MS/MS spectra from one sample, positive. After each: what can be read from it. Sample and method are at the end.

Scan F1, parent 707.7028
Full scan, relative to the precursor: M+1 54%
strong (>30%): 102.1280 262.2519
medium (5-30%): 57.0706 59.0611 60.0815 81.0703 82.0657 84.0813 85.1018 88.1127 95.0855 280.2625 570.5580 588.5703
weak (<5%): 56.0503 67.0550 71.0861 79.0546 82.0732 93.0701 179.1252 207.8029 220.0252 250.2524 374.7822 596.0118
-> Fragments with one fitting formula: 102.1280 C6H16N+, 95.0855 C7H11+, 88.1127 C5H14N+, 85.1018 C6H13+, 84.0813 C5H10N+, 82.0657 C5H8N+, 81.0703 C6H9+, 60.0815 C3H10N+, 59.0611 C2H7N2+, 57.0706 C4H9+. Retention 801 s. CE 40.

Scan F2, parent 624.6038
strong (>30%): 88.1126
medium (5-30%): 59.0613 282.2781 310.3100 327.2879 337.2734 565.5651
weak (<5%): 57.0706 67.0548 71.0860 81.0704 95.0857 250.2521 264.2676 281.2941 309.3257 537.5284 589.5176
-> Fragments with one fitting formula: 88.1126 C5H14N+, 59.0613 C2H7N2+. Tentative formulas, best first: C43H78NO+ 0.15. The spectrum may be mixed. Retention 795 s. CE 40.

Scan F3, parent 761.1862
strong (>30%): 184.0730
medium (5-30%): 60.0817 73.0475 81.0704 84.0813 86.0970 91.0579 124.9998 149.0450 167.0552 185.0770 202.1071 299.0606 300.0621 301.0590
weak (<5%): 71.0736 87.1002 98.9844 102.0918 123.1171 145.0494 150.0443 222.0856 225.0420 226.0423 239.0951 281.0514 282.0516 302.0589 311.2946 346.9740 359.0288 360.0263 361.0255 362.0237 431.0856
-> Fragments with one fitting formula: 86.0970 C5H12N+, 84.0813 C5H10N+, 81.0704 C6H9+, 60.0817 C3H10N+. The spectrum may be mixed. Retention 804 s. CE 40.

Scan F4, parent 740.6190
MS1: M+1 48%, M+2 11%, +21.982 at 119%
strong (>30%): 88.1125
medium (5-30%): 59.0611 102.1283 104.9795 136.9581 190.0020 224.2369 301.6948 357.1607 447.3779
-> Fragments with one fitting formula: 102.1283 C6H16N+, 88.1125 C5H14N+, 59.0611 C2H7N2+. Retention 800 s. CE 40.

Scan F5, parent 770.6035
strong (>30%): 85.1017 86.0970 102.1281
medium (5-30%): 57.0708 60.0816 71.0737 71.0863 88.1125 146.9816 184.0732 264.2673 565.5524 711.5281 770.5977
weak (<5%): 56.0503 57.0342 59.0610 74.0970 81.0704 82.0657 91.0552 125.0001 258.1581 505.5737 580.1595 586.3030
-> A weak lead: PC O-36:3, C44H85NO7P, [M]+. The spectrum may be mixed. Retention 798 s. CE 40.
Peak assignments: 57.0342 = C3H5O+; 57.0708 = C4H9+; 60.0816 = C3H10N+; 71.0863 = C5H11+; 81.0704 = C6H9+; 85.1017 = C6H13+; 86.0970 = C5H12N+; 88.1125 = C5H14N+; 102.1281 = C6H16N+; 125.0001 = C2H6O4P+; 184.0732 = C5H15NO4P+

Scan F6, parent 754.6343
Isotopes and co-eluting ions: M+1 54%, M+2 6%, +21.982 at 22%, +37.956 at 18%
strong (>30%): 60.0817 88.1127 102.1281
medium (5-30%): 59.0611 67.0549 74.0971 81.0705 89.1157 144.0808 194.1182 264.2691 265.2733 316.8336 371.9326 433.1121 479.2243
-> Tentative formulas, best first: C48H84NO5+ 0.55. If C48H84NO5+: peaks explained: 264.2691 C18H34N+, 194.1182 C11H16NO2+, 81.0705 C6H9+, 67.0549 C5H7+. Retention 799 s. CE 40.

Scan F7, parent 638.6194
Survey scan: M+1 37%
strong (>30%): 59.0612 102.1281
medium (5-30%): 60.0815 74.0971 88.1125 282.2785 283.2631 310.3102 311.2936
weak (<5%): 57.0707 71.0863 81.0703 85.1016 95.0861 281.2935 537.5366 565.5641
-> Fragments with one fitting formula: 102.1281 C6H16N+, 88.1125 C5H14N+, 74.0971 C4H12N+, 60.0815 C3H10N+, 59.0612 C2H7N2+. Retention 795 s. CE 40.

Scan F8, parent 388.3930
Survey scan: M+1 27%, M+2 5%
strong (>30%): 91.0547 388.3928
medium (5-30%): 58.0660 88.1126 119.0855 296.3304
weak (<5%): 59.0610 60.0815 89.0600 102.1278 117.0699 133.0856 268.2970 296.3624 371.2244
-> Likely N-Benzyldimethylstearyl ammonium, CCCCCCCCCCCCCCCCCC[N+](C)(C)Cc1ccccc1 or a close isomer (C27H50N, [M]+). Class: Benzene and substituted derivatives. Retention 799 s. CE 40.
Chance of each structure for C27H50N [M]+: N-Benzyldimethylstearyl ammonium, CCCCCCCCCCCCCCCCCC[N+](C)(C)Cc1ccccc1 0.80; hexadecyl-dimethyl-(1-phenylpropan-2-yl)azanium, CCCCCCCCCCCCCCCC[N+](C)(C)C(C)Cc1ccccc1 0.12; something else 0.08
Peak assignments: 58.0660 = C3H8N+; 60.0815 = C3H10N+; 88.1126 = C5H14N+; 91.0547 = C7H7+; 102.1278 = C6H16N+; 119.0855 = C9H11+; 296.3304 = C20H42N+; 388.3928 = C27H50N+ precursor

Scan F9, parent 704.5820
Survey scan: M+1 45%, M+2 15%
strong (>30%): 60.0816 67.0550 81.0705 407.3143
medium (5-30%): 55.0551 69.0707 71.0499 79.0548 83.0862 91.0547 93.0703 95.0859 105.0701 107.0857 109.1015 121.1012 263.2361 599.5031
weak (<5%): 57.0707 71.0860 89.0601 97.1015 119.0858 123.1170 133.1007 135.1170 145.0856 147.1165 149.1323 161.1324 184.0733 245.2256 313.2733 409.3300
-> The ion is C43H78NO6+. Class: Glycerolipids. Retention 807 s. CE 40.
Peak assignments: 55.0551 = C4H7+; 67.0550 = C5H7+; 69.0707 = C5H9+; 71.0499 = C4H7O+; 79.0548 = C6H7+; 81.0705 = C6H9+; 83.0862 = C6H11+; 91.0547 = C7H7+; 93.0703 = C7H9+; 95.0859 = C7H11+; 105.0701 = C8H9+; 107.0857 = C8H11+; 109.1015 = C8H13+; 119.0858 = C9H11+; 121.1012 = C9H13+; 123.1170 = C9H15+; 133.1007 = C10H13+; 599.5031 = C39H67O4+

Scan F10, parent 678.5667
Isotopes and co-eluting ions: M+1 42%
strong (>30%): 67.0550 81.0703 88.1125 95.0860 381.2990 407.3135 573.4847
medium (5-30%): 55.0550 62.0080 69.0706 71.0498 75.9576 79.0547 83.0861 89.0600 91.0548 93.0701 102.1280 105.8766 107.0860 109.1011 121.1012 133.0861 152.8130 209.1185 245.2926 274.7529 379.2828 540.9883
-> The ion is C41H76NO6+. Retention 801 s. CE 40.
Peak assignments: 55.0550 = C4H7+; 67.0550 = C5H7+; 69.0706 = C5H9+; 71.0498 = C4H7O+; 79.0547 = C6H7+; 81.0703 = C6H9+; 83.0861 = C6H11+; 91.0548 = C7H7+; 93.0701 = C7H9+; 95.0860 = C7H11+; 107.0860 = C8H11+; 109.1011 = C8H13+; 121.1012 = C9H13+; 209.1185 = C12H17O3+; 381.2990 = C23H41O4+

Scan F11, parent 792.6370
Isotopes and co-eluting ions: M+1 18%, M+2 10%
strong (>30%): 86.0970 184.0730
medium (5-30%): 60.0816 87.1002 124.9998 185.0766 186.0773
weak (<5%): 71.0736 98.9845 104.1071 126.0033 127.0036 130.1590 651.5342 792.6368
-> Ion formula probably C44H89NO8P+. Class: Glycerophospholipids. What was isolated is the M+2 isotope of that ion. Retention 808 s. CE 40.

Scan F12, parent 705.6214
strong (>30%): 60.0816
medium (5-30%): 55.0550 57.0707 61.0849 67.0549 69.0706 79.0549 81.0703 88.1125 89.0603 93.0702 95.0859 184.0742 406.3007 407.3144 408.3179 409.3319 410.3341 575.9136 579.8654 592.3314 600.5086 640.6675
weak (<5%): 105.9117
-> Fragments with one fitting formula: 95.0859 C7H11+, 93.0702 C7H9+, 89.0603 C4H9O2+, 88.1125 C5H14N+, 81.0703 C6H9+, 79.0549 C6H7+, 69.0706 C5H9+, 67.0549 C5H7+, 60.0816 C3H10N+, 57.0707 C4H9+, 55.0550 C4H7+. The spectrum may be mixed. Retention 810 s. CE 40.

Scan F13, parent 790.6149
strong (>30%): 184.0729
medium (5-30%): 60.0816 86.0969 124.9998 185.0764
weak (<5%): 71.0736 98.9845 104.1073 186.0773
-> Fragments with one fitting formula: 86.0969 C5H12N+, 60.0816 C3H10N+. The spectrum may be mixed. Retention 808 s. CE 40.

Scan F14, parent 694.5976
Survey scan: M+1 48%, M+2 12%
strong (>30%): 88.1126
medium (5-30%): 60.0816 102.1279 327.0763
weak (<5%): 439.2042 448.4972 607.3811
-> Fragments with one fitting formula: 102.1279 C6H16N+, 88.1126 C5H14N+, 60.0816 C3H10N+. Tentative formulas, best first: C42H80NO6+ 0.83. Retention 798 s. CE 40.

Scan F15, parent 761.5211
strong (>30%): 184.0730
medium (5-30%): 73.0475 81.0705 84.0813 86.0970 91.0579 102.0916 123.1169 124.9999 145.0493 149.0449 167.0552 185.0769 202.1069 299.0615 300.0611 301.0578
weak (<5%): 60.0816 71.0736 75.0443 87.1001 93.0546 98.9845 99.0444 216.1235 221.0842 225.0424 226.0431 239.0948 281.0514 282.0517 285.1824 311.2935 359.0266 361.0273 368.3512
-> Fragments with one fitting formula: 123.1169 C9H15+, 86.0970 C5H12N+, 84.0813 C5H10N+, 81.0705 C6H9+. The spectrum may be mixed. Retention 804 s. CE 40.

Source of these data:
Sample origin: Mus musculus
Instrument: Thermo Q Exactive Plus Orbitrap
Run details: time: 2 weeks post-surgery; material: heart; genotype: Fgf21 floxed control (wild type); treatment: sham surgery (control); method: positive ion mode, reversed phase C18; surgery: Sham
Study: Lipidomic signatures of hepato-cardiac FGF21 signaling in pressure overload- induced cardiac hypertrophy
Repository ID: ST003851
